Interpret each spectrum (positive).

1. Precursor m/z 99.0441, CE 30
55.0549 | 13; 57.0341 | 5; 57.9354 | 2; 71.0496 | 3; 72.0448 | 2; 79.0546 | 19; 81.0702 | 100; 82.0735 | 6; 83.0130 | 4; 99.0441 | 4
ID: Likely formula C5H6O2 ([M+H]+, ion C5H7O2+). Some main peaks are unassigned, so the spectrum may be mixed. The spectrum may be mixed. tR 355 s.

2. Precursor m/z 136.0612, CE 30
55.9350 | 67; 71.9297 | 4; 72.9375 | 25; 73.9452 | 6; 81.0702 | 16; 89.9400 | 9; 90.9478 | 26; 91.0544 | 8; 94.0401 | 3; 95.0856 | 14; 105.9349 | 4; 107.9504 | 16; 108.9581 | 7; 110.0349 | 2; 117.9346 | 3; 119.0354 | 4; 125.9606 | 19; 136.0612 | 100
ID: Likely inorganic or metal-containing ion. The spectrum may be mixed. tR 316 s.

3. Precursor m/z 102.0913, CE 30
56.0501 | 8 = C3H6N+ loss of C2H6O; 57.0341 | 19 = C3H5O+ loss of C2H7N; 57.0704 | 5 = C4H9+ loss of CH3NO; 60.0450 | 95 = C2H6NO+ loss of C3H6; 71.0496 | 5 = C4H7O+ loss of CH5N; 74.0241 | 2; 74.0604 | 14 = C3H8NO+ loss of C2H4; 84.0446 | 11; 84.9599 | 13; 85.0287 | 100; 86.0321 | 2; 102.0913 | 57 = C5H12NO+ (precursor)
ID: Ion formula C5H12NO+; adduct and structure open. The spectrum may be mixed. tR 319 s.

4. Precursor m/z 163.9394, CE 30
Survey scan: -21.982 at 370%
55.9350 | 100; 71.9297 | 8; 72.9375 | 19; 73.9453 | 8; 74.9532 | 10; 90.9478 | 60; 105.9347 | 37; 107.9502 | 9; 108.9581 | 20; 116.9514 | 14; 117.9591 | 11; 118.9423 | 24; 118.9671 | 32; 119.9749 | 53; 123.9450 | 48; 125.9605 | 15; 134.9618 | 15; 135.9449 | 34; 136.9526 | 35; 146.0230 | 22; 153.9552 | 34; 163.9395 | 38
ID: Likely inorganic or metal-containing ion. tR 374 s.

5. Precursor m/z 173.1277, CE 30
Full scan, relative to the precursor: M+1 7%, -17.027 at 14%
55.9348 | 3; 70.0656 | 72 = C4H8N+; 71.0495 | 4 = C4H7O+; 72.9373 | 4; 86.0600 | 4 = C4H8NO+ loss of C4H9NO; 87.0919 | 86 = C4H11N2+ loss of C4H6O2; 90.9478 | 7; 99.0441 | 6 = C5H7O2+ loss of C3H10N2; 102.0547 | 4 = C4H8NO2+ loss of C4H9N; 108.9577 | 4; 128.0702 | 5 = C6H10NO2+ loss of C2H7N; 128.1064 | 6 = C7H14NO+ loss of CH3NO; 128.9503 | 4; 145.0967 | 7 = C6H13N2O2+ loss of C2H4; 146.9606 | 6; 149.9396 | 8; 149.9602 | 9; 155.1171 | 6 = C8H15N2O+ loss of H2O; 156.0648 | 4; 156.1011 | 3; 167.9709 | 8; 173.1276 | 100 = C8H17N2O2+ (precursor)
ID: Best ion formula, uncertain: C8H17N2O2+. tR 338 s.

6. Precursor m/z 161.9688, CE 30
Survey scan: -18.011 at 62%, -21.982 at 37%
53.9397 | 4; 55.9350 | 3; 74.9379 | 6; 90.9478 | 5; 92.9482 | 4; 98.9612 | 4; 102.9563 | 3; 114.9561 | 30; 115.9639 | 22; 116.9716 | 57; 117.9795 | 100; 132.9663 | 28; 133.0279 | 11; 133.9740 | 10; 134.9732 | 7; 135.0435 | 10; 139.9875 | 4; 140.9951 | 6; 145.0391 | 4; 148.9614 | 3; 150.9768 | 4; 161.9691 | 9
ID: Likely inorganic or metal-containing ion. tR 332 s.

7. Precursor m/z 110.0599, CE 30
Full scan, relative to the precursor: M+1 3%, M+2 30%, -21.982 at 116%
55.0184 | 2 = C3H3O+ loss of C3H5N; 55.0548 | 13 = C4H7+ loss of C2HNO; 65.0391 | 4 = C5H5+ loss of CH3NO; 67.0422 | 2; 67.0546 | 5 = C5H7+ loss of HNCO; 68.0500 | 10 = C4H6N+ loss of C2H2O; 68.0579 | 2; 69.0339 | 2 = C4H5O+ loss of C2H3N; 69.0451 | 2; 69.0703 | 17; 80.0498 | 1 = C5H6N+ loss of CH2O; 82.0654 | 18 = C5H8N+ loss of CO; 83.0495 | 11 = C5H7O+ loss of HCN; 83.0606 | 5; 83.0857 | 2; 92.0495 | 2 = C6H6N+ loss of H2O; 93.0335 | 2 = C6H5O+ loss of NH3; 93.0700 | 4; 94.0290 | 2 = C5H4NO+ loss of CH4; 100.0245 | 1; 105.0034 | 2; 110.0600 | 100 = C6H8NO+ (precursor)
ID: Likely formula C6H7NO ([M+H]+, ion C6H8NO+). tR 376 s.

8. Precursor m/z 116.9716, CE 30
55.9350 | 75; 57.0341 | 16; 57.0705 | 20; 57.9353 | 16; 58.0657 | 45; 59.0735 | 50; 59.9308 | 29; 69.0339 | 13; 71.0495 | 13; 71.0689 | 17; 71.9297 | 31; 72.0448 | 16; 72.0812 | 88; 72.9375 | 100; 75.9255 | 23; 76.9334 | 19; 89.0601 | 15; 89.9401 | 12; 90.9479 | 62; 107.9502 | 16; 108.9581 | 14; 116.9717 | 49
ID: Formula: undetermined. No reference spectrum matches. The spectrum may be mixed. tR 353 s.

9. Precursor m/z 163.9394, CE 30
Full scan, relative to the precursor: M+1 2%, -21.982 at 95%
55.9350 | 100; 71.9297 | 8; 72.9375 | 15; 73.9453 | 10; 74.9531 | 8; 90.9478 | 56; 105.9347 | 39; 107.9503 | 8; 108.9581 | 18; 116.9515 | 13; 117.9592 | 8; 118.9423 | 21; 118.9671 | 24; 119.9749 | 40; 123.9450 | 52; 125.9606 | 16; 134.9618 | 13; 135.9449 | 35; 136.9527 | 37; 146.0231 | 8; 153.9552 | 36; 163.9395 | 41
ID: Likely inorganic or metal-containing ion. tR 337 s.

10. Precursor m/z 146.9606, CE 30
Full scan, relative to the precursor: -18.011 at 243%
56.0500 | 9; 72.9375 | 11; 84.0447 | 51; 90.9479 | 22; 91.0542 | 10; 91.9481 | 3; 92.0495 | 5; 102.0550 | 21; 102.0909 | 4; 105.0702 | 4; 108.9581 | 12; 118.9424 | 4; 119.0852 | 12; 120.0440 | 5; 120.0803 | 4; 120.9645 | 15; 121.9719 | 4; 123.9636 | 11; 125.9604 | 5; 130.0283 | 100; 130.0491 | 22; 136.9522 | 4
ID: Formula: undetermined. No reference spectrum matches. tR 347 s.

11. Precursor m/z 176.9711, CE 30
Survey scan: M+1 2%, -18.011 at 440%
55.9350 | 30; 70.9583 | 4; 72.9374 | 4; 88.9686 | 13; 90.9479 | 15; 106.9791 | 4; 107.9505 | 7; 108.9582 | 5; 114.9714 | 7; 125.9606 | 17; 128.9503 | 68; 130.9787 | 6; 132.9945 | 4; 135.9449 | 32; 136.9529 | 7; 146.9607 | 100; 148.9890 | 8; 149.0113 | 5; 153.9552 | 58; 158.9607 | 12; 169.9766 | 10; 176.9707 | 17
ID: Likely inorganic or metal-containing ion. tR 336 s.

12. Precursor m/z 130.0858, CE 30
71.9298 | 7; 72.9376 | 4; 84.0447 | 100 = C4H6NO+ loss of C2H6O; 84.0811 | 16 = C5H10N+ loss of CH2O2; 85.0287 | 3; 85.0480 | 4; 89.9401 | 8; 107.9503 | 12; 125.9607 | 16; 130.0858 | 9 = C6H12NO2+ (precursor)
ID: Ion formula C6H12NO2+; adduct and structure open. This scan alone may not settle the call. The spectrum may be mixed. tR 305 s.

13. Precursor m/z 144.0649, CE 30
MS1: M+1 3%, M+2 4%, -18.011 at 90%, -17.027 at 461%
56.9427 | 6; 58.9432 | 10; 70.0656 | 7; 70.9582 | 5; 71.0496 | 33 = C4H7O+ loss of C2H3NO2; 72.9375 | 4; 75.9456 | 6; 81.0338 | 9 = C5H5O+ loss of CH5NO2; 85.0287 | 8 = C4H5O2+ loss of C2H5NO; 90.9478 | 6; 98.0602 | 40; 98.0965 | 11; 98.9613 | 5; 99.0441 | 100 = C5H7O2+ loss of CH3NO; 114.9559 | 10; 115.9639 | 8; 116.9716 | 84; 117.9797 | 36; 127.0386 | 18 = C6H7O3+ loss of NH3; 132.9660 | 10; 134.9733 | 6; 144.0649 | 24 = C6H10NO3+ (precursor)
ID: Ion formula C6H10NO3+; adduct and structure open. This scan alone may not settle the call. tR 333 s.

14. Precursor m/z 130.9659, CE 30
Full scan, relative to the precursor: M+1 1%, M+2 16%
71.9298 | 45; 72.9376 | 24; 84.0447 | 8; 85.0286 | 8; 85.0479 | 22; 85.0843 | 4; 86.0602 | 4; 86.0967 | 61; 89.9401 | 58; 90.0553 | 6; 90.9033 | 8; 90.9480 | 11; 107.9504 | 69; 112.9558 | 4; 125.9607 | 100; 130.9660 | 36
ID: Likely inorganic or metal-containing ion. tR 332 s.

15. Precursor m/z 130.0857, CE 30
71.9297 | 7; 72.9375 | 4; 84.0447 | 100 = C4H6NO+ loss of C2H6O; 84.0810 | 14 = C5H10N+ loss of CH2O2; 85.0287 | 3; 85.0479 | 4; 89.9400 | 10; 90.9479 | 2; 107.9503 | 12; 125.9606 | 15; 130.0858 | 7 = C6H12NO2+ (precursor)
ID: Ion formula C6H12NO2+; adduct and structure open. This scan alone may not settle the call. The spectrum may be mixed. tR 350 s.

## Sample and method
Sample origin: Homo sapiens
Sample metadata: material: colorectal cancer cells; time: 72 h pyruvate deprivation; strain: RKO; treatment: nicotinamide 10 mM for 6 h, then pyruvate deprivation; method: positive mode, HSS T3 reversed phase; genotype: wild-type
Project: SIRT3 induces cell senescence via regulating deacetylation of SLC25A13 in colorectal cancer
